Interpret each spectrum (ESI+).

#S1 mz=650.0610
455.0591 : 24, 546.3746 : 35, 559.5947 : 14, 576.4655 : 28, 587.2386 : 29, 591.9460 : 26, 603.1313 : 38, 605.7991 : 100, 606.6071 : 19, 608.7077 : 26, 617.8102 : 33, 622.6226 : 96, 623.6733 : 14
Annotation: Reads as inorganic or metal-containing ion. RT = 6362 s Energy setting: 35.

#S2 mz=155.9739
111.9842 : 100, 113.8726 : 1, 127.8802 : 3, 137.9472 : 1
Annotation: Reads as inorganic or metal-containing ion. The spectrum may be mixed. RT = 6350 s Energy setting: 35.

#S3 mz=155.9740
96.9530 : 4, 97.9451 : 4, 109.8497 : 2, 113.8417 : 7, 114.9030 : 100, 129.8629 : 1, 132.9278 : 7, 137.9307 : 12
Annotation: Reads as inorganic or metal-containing ion. RT = 6318 s Energy setting: 35.

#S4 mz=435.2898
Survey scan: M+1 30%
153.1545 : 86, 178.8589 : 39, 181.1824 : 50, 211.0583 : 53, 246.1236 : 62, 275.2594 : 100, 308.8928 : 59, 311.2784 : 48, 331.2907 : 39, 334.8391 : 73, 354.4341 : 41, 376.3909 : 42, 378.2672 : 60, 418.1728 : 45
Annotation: Ion formula probably C29H39O3+. This scan alone may not settle the call. Some main peaks are unassigned, so the spectrum may be mixed. RT = 6229 s Energy setting: 35.

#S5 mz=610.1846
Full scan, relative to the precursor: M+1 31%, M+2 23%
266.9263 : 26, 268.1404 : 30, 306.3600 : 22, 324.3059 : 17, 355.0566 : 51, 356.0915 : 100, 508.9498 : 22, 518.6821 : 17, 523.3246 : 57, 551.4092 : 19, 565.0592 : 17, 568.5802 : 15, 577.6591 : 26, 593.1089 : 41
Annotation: Reads as siloxane background ion. This scan alone may not settle the call. RT = 6203 s Energy setting: 35.

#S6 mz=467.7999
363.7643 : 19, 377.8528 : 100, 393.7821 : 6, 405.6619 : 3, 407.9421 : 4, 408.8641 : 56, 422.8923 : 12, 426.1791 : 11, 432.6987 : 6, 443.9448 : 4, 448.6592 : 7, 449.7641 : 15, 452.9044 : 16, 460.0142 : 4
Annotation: Reads as inorganic or metal-containing ion. RT = 6337 s Energy setting: 35.

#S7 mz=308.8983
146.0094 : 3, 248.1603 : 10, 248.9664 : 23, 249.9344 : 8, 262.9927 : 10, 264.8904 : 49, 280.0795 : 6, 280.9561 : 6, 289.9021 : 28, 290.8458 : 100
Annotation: Reads as inorganic or metal-containing ion. RT = 6405 s Energy setting: 35.

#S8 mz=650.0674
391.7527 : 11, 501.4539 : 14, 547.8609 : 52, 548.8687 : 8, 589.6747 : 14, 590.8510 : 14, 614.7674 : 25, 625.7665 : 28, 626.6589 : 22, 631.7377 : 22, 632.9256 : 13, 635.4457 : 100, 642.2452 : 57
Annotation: Reads as inorganic or metal-containing ion. The spectrum may be mixed. RT = 6332 s Energy setting: 35.

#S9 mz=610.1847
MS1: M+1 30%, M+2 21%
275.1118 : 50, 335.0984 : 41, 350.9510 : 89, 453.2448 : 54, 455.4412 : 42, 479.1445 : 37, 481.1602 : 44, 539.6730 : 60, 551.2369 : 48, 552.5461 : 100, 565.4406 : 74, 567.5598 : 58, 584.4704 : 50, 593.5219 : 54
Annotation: Reads as siloxane background ion. This scan alone may not settle the call. RT = 6205 s Energy setting: 35.

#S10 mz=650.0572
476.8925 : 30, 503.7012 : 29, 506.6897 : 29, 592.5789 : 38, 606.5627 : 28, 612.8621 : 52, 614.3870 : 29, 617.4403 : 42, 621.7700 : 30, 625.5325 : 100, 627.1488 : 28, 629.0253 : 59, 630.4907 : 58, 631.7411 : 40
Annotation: Reads as inorganic or metal-containing ion. RT = 6324 s Energy setting: 35.

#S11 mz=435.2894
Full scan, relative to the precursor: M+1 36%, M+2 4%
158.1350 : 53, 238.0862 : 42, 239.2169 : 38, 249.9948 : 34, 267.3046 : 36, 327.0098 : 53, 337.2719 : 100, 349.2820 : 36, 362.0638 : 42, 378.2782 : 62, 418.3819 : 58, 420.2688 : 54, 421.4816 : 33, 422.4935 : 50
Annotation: Ion formula probably C29H39O3+. This scan alone may not settle the call. Some main peaks are unassigned, so the spectrum may be mixed. RT = 6231 s Energy setting: 35.

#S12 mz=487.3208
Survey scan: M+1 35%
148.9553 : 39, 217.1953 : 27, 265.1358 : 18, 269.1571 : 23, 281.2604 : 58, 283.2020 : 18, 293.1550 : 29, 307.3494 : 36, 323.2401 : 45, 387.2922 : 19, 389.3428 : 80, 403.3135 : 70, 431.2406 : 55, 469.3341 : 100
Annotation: Precursor loses H3PO4 to 389.3428. RT = 6271 s Energy setting: 35.

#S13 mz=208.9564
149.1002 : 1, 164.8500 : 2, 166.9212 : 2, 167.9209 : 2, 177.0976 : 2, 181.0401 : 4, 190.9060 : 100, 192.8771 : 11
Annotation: Reads as inorganic or metal-containing ion. RT = 6419 s Energy setting: 35.

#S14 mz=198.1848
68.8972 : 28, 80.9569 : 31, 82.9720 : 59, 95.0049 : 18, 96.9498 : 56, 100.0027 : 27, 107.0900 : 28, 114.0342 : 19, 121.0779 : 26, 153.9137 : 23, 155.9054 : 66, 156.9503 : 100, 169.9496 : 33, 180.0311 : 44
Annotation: Ion formula probably C12H24NO+. Some main peaks are unassigned, so the spectrum may be mixed. RT = 6325 s Energy setting: 35.

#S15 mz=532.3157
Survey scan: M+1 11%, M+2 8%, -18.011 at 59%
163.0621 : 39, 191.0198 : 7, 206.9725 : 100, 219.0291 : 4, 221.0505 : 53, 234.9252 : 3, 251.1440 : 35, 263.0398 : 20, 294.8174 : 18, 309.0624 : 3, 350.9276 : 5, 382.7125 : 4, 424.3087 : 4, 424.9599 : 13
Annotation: Tentative formulas, best first: C23H52NO8P2+, score 0.24. RT = 6211 s Energy setting: 35.

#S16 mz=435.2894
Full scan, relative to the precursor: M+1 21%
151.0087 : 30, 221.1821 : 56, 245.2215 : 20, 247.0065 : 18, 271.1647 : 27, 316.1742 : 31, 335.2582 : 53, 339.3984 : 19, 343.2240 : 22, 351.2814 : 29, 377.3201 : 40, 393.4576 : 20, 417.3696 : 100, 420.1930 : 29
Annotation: Ion formula probably C29H39O3+. This scan alone may not settle the call. Some main peaks are unassigned, so the spectrum may be mixed. RT = 6218 s Energy setting: 35.

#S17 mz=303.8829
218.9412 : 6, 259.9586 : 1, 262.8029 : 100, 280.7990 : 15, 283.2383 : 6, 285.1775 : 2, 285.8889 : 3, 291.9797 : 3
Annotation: Reads as inorganic or metal-containing ion. RT = 6313 s Energy setting: 35.

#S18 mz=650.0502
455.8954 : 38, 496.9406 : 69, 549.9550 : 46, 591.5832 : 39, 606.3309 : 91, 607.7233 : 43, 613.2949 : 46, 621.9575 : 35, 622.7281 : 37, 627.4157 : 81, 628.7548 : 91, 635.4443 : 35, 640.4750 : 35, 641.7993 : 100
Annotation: Reads as inorganic or metal-containing ion. RT = 6339 s Energy setting: 35.

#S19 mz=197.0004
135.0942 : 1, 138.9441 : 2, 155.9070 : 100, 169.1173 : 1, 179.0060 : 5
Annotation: Reads as inorganic or metal-containing ion. The spectrum may be mixed. RT = 6313 s Energy setting: 35.

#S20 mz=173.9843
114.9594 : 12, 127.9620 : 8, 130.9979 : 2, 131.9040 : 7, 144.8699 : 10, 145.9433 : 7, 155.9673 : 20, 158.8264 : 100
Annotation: Reads as inorganic or metal-containing ion. RT = 6348 s Energy setting: 35.

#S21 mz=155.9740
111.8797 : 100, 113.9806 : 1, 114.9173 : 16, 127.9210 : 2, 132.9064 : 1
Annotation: Reads as inorganic or metal-containing ion. The spectrum may be mixed. RT = 6384 s Energy setting: 35.

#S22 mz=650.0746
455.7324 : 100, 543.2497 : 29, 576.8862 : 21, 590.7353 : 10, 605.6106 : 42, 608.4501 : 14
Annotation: Reads as inorganic or metal-containing ion. RT = 6394 s Energy setting: 35.

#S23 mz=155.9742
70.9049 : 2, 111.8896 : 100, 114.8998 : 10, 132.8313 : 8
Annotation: Reads as inorganic or metal-containing ion. RT = 6418 s Energy setting: 35.

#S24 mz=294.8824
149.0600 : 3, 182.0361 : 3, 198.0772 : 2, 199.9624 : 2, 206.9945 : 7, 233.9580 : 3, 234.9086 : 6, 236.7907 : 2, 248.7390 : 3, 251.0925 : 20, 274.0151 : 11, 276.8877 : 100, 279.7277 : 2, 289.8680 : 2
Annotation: Reads as inorganic or metal-containing ion. RT = 6400 s Energy setting: 35.

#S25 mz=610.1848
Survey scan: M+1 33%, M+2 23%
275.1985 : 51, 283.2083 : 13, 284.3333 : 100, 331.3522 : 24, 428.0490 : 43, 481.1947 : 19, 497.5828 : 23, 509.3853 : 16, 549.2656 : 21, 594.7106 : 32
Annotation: Reads as siloxane background ion. This scan alone may not settle the call. RT = 6206 s Energy setting: 35.

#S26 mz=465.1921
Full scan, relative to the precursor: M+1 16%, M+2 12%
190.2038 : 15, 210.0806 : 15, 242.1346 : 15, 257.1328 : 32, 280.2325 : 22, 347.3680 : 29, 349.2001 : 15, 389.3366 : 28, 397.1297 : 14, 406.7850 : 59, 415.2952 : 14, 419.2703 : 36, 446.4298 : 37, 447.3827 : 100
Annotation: Precursor loses C5H8 to 397.1297. RT = 6212 s Energy setting: 35.

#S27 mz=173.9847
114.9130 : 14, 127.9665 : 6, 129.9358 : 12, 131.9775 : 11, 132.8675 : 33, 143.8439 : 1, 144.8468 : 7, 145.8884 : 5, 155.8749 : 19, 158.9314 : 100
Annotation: Reads as inorganic or metal-containing ion. The spectrum may be mixed. RT = 6380 s Energy setting: 35.

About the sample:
Listed for the study as a whole: Petroselinum crispum, blank sample
Mass spectrometer: LTQ-FT (Thermo Fisher Scientific)
Run details: tissue: shoot; cultivar: Paramount; organism: Petroselinum crispum
Study: LC-MS analysis of parsley
Accession: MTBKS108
